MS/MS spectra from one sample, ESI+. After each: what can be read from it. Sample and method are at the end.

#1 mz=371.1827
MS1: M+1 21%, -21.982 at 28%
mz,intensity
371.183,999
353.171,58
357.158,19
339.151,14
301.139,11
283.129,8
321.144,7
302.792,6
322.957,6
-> Ion formula probably C20H28NaO5+. A better scan would help confirm this. Observed at 10.5 min. Energy setting: 32.

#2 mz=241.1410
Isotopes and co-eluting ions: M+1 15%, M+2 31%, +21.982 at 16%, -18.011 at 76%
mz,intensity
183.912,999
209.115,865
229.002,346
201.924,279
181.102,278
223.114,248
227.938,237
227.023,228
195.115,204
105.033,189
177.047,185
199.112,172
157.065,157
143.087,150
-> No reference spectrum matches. No confident formula. Mass differences fit CH4O to 209.115. Observed at 10.6 min. Energy setting: 32.

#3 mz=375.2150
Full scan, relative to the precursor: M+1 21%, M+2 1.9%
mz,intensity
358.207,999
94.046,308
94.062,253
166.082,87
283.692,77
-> The ion is C20H32NaO5+. A better scan would help confirm this. Much of the strong signal is not assigned to this ion. Observed at 10.6 min. Energy setting: 32.

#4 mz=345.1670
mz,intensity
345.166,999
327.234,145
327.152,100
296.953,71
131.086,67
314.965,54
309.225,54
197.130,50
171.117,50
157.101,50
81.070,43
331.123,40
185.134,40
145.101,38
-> Ion formula probably C18H26NaO5+. The spectrum may be mixed. Observed at 10.5 min. Energy setting: 32.

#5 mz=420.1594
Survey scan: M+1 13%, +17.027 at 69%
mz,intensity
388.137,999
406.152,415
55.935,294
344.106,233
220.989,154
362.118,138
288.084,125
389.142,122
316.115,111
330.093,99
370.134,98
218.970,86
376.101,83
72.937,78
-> Reads as iron adduct ion (FeC18H35NO4Cl+). A better scan would help confirm this. Observed at 10.6 min. Energy setting: 32.

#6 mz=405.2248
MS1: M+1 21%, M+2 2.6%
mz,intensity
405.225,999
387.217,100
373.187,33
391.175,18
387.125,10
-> Ion formula probably C21H34NaO6+. A better scan would help confirm this. Observed at 10.6 min. Energy setting: 32.

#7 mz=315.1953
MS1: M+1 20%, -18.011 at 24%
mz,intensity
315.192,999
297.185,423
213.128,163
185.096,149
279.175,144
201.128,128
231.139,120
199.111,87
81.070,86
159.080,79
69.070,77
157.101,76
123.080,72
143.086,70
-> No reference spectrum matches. No confident formula. Mass differences fit H2O to 297.185, 2 H2O to 279.175. Fragments with one fitting formula: 157.101 C12H13+, 143.086 C11H11+, 123.080 C8H11O+, 81.070 C6H9+, 69.070 C5H9+. Observed at 10.6 min. Energy setting: 32.

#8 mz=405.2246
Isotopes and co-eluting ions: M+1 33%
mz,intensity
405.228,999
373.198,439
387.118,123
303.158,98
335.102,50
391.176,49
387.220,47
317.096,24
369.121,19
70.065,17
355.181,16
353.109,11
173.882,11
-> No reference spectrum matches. No confident formula. Mass differences fit CH4O to 373.198. Observed at 10.5 min. Energy setting: 32.

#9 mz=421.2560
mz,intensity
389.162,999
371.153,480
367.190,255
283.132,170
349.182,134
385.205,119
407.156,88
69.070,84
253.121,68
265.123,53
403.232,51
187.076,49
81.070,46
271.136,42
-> Ion formula probably C22H38NaO6+. A better scan would help confirm this. Much of the strong signal is not assigned to this ion. The spectrum may be mixed. Observed at 10.5 min. Energy setting: 32.

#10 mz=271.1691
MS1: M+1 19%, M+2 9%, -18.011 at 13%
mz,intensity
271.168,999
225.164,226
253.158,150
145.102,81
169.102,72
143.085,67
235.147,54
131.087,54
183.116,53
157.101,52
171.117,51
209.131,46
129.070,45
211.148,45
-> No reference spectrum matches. Tentative formulas, best first: C18H23O2+, score 0.95. If C18H23O2+: main product ions: 253.158 C18H21O+, 235.147 C18H19+, 225.164 C17H21+, 211.148 C16H19+, 183.116 C14H15+, 171.117 C13H15+, 169.102 C13H13+, 157.101 C12H13+, 145.102 C11H13+, 143.085 C11H11+, 129.070 C10H9+. Mass differences fit H2O to 253.158, 2 H2O to 235.147, CH2O2 to 225.164, C2H4O2 to 211.148. Observed at 10.5 min. Energy setting: 32.

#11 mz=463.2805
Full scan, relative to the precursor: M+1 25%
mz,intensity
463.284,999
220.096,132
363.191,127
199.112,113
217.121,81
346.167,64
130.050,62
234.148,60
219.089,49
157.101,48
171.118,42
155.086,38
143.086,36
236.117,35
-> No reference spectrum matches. No confident formula. Fragments with one fitting formula: 171.118 C13H15+, 157.101 C12H13+, 155.086 C12H11+, 143.086 C11H11+, 130.050 C5H8NO3+. Observed at 10.6 min. Energy setting: 32.

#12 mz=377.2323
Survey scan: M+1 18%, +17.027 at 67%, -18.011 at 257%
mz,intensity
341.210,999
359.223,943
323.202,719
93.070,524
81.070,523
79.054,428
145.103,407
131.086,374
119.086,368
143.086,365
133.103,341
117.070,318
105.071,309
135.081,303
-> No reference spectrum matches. No confident formula. Mass differences fit H2O to 359.223, 3 H2O to 323.202. Fragments with one fitting formula: 143.086 C11H11+, 131.086 C10H11+, 119.086 C9H11+, 117.070 C9H9+, 105.071 C8H9+, 93.070 C7H9+, 81.070 C6H9+, 79.054 C6H7+. Observed at 10.6 min. Energy setting: 32.

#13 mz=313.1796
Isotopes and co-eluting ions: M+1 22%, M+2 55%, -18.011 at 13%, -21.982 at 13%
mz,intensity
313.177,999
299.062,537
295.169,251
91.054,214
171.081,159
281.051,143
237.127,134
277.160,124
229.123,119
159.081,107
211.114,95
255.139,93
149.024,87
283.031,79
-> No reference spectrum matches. No confident formula. Mass differences fit H2O to 295.169, 2 H2O to 277.160. Fragments with one fitting formula: 91.054 C7H7+. Observed at 10.5 min. Energy setting: 32.

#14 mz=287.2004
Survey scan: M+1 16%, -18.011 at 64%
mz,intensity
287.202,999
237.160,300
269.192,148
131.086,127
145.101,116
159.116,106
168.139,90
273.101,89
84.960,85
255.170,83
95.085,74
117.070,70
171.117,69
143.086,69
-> The ion is C19H27O2+. Observed at 10.6 min. Energy setting: 32.
Assigned peaks: 287.202 C19H27O2+ precursor | 171.117 C13H15+ | 159.116 C12H15+ | 145.101 C11H13+ | 143.086 C11H11+ | 131.086 C10H11+ | 117.070 C9H9+ | 95.085 C7H11+

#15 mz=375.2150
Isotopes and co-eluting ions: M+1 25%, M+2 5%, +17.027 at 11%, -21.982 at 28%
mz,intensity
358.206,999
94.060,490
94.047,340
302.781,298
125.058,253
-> The ion is C20H32NaO5+. A better scan would help confirm this. Much of the strong signal is not assigned to this ion. Observed at 10.5 min. Energy setting: 32.

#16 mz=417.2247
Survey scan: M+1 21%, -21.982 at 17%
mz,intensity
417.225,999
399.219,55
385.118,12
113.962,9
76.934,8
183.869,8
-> Ion formula probably C22H34NaO6+. A better scan would help confirm this. Observed at 10.5 min. Energy setting: 32.

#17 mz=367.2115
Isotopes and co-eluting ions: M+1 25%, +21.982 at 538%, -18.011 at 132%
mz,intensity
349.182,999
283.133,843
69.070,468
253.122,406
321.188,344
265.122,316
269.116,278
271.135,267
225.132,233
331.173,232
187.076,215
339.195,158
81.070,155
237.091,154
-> Ion formula probably C20H31O6+. This ion alone may not settle the call. Observed at 10.6 min. Energy setting: 32.

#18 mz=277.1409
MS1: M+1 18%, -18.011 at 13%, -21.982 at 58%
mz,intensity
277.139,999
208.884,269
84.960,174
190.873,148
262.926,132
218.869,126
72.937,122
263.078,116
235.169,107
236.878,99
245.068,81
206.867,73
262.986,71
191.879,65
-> Reads as inorganic or metal-containing ion. Observed at 10.5 min. Energy setting: 32.

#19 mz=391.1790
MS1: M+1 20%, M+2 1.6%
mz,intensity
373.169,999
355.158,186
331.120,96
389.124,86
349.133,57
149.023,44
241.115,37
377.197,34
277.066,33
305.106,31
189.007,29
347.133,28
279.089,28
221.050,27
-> Reads as metal adduct ion. Observed at 10.6 min. Energy setting: 32.

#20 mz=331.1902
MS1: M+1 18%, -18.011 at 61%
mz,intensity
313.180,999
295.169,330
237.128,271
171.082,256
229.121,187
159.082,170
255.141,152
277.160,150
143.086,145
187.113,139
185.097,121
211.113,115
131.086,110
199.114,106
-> The ion is C20H27O4+. A better scan would help confirm this. Observed at 10.5 min. Energy setting: 32.
Assigned peaks: 313.180 C20H25O3+ (H2O lost) | 295.169 C20H23O2+ (2 H2O lost) | 237.128 C17H17O+ (C3H10O3 lost) | 185.097 C13H13O+ | 143.086 C11H11+ | 131.086 C10H11+

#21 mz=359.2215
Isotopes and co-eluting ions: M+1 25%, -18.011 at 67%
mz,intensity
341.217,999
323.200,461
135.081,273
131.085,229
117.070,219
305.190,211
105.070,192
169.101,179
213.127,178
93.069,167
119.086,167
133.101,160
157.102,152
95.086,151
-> The ion is C22H31O4+. Observed at 10.6 min. Energy setting: 32.
Assigned peaks: 323.200 C22H27O2+ (2 H2O lost) | 305.190 C22H25O+ (3 H2O lost) | 213.127 C15H17O+ | 169.101 C13H13+ | 157.102 C12H13+ | 135.081 C9H11O+ | 133.101 C10H13+ | 131.085 C10H11+ | 119.086 C9H11+ | 117.070 C9H9+ | 105.070 C8H9+ | 95.086 C7H11+ | 93.069 C7H9+

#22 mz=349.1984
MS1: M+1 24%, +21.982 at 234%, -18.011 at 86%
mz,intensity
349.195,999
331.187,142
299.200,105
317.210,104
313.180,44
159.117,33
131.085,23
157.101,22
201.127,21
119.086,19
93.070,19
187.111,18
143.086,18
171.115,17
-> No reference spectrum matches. No confident formula. Mass differences fit H2O to 331.187. Fragments with one fitting formula: 159.117 C12H15+, 157.101 C12H13+, 143.086 C11H11+, 119.086 C9H11+, 93.070 C7H9+. Observed at 10.6 min. Energy setting: 32.

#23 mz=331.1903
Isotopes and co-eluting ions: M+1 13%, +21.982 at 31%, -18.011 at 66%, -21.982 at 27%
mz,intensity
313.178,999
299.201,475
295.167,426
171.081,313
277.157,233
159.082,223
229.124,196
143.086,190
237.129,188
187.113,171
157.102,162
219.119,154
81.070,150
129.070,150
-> The ion is C20H27O4+. A better scan would help confirm this. Observed at 10.6 min. Energy setting: 32.

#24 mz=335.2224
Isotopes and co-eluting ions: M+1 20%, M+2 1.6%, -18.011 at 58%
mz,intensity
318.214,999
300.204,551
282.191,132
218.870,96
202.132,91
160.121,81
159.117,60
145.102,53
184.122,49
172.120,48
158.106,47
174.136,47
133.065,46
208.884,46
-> Ion formula probably C20H31O4+. This spectrum alone may not be enough to confirm it. Much of the strong signal is not assigned to this ion. Observed at 10.6 min. Energy setting: 32.

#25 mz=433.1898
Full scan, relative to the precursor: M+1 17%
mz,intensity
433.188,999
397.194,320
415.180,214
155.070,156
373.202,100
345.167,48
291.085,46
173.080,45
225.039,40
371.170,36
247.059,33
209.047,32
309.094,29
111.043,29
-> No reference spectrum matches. No confident formula. Mass differences fit H2O to 415.180. Fragments with one fitting formula: 155.070 C8H11O3+. Observed at 10.6 min. Energy setting: 32.

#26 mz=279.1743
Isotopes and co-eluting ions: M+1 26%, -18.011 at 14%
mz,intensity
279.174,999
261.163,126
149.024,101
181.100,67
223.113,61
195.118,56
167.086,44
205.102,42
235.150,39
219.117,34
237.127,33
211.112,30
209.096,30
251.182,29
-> Tentatively the lipid FA 20:8 (C20H24O2, [M+H-H2O]+). Observed at 10.6 min. Energy setting: 32.
Assigned peaks: 279.174 C20H23O+ precursor | 261.163 C20H21+ (H2O lost) | 237.127 C17H17O+ (C3H6 lost) | 223.113 C16H15O+ (C4H8 lost) | 219.117 C17H15+ (C3H8O lost) | 211.112 C15H15O+ (C5H8 lost) | 209.096 C15H13O+ (C5H10 lost) | 205.102 C16H13+ (C4H10O lost) | 195.118 C15H15+ (C5H8O lost) | 167.086 C13H11+

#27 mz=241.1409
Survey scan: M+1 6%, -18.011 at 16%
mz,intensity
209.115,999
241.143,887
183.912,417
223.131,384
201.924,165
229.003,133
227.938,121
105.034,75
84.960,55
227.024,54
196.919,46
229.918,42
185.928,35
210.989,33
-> Ion formula probably C17H19O+. The selected precursor is its M+2 isotope peak. Observed at 10.5 min. Energy setting: 32.

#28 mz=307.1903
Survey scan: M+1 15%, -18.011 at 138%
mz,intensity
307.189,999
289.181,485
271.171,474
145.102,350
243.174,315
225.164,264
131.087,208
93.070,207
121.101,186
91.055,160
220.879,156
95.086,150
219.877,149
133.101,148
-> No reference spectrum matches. No confident formula. Mass differences fit H2O to 289.181, CH2O2 + H2O to 243.174. Fragments with one fitting formula: 133.101 C10H13+, 121.101 C9H13+, 95.086 C7H11+, 93.070 C7H9+, 91.055 C7H7+. Observed at 10.6 min. Energy setting: 32.

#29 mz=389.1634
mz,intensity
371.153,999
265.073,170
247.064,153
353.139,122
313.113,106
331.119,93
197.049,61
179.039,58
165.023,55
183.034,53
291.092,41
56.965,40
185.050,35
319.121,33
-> Reads as metal adduct ion. The spectrum may be mixed. Observed at 10.6 min. Energy setting: 32.

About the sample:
Acquired on: Thermo Q Exactive HF-X Orbitrap
Run type: pooled QC
Sample: material: Seminal plasma; chromatography: Reversed phase; Acquity UPLC HSS T3 C18 (100 x 2.1mm, 1.8um)
Data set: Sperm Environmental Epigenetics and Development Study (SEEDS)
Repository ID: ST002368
